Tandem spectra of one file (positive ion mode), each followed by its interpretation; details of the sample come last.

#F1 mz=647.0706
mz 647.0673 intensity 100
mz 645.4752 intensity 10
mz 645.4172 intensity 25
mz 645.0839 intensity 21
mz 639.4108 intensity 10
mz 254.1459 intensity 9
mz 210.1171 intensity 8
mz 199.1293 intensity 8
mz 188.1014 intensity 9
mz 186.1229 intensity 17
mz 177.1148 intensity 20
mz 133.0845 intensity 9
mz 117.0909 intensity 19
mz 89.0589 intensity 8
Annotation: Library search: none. Formula: undetermined. Low-mass fragments fit 117.0909 C6H13O2+, 89.0589 C4H9O2+. Observed at 430 s.

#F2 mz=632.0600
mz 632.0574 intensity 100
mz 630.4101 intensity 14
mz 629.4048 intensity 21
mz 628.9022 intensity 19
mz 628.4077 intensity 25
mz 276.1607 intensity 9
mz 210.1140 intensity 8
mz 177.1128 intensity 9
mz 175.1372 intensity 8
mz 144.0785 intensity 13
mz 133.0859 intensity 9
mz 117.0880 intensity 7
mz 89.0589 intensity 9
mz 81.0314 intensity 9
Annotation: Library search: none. Formula: undetermined. Low-mass fragments fit 133.0859 C6H13O3+, 89.0589 C4H9O2+. Observed at 431 s.

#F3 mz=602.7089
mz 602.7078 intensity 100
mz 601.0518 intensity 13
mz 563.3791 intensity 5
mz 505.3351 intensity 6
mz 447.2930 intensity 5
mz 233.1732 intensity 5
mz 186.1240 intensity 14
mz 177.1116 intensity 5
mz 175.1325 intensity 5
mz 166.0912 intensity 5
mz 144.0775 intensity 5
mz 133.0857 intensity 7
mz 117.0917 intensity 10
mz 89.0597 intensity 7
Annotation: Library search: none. Formula: undetermined. Low-mass fragments fit 133.0857 C6H13O3+, 89.0597 C4H9O2+. Observed at 433 s.

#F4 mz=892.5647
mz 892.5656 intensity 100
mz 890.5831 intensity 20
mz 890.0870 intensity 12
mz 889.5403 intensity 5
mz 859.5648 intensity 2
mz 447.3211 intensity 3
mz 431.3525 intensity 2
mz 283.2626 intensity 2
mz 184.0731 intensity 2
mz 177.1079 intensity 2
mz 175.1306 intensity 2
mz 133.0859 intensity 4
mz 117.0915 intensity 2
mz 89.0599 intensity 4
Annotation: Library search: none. Formula: undetermined. Low-mass fragments fit 133.0859 C6H13O3+, 117.0915 C6H13O2+, 89.0599 C4H9O2+. Observed at 433 s.

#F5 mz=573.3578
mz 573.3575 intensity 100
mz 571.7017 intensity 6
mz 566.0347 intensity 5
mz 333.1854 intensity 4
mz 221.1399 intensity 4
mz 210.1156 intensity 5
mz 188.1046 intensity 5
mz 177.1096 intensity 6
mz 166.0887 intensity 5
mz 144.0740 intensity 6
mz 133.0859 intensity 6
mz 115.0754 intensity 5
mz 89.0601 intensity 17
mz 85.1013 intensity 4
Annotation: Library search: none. Formula: undetermined. Low-mass fragments fit 133.0859 C6H13O3+, 115.0754 C6H11O2+, 89.0601 C4H9O2+, 85.1013 C6H13+. Observed at 434 s.

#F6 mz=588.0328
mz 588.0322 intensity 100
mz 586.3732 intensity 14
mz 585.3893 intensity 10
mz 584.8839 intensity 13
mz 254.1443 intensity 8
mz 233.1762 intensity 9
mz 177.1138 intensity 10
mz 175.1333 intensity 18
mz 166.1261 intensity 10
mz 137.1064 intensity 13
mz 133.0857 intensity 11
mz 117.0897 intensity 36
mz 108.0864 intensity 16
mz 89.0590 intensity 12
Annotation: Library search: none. Formula: undetermined. Low-mass fragments fit 137.1064 C8H13N2+, 133.0857 C6H13O3+, 89.0590 C4H9O2+. Observed at 434 s.

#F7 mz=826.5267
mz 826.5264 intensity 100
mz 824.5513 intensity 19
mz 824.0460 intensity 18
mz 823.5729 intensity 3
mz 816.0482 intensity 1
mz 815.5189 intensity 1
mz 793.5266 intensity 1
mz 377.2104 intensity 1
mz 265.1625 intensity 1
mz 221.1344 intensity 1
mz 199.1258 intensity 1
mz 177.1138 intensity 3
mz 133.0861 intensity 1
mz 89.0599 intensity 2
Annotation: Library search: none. Formula: undetermined. Low-mass fragments fit 133.0861 C6H13O3+, 89.0599 C4H9O2+. Observed at 434 s.

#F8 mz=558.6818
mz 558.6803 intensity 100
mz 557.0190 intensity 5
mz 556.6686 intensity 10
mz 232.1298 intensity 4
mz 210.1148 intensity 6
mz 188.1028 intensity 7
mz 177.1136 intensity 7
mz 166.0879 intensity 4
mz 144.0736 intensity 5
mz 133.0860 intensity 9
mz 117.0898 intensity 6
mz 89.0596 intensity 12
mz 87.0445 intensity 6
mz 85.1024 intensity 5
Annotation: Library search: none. Formula: undetermined. Low-mass fragments fit 133.0860 C6H13O3+, 89.0596 C4H9O2+, 87.0445 C4H7O2+. Observed at 436 s.
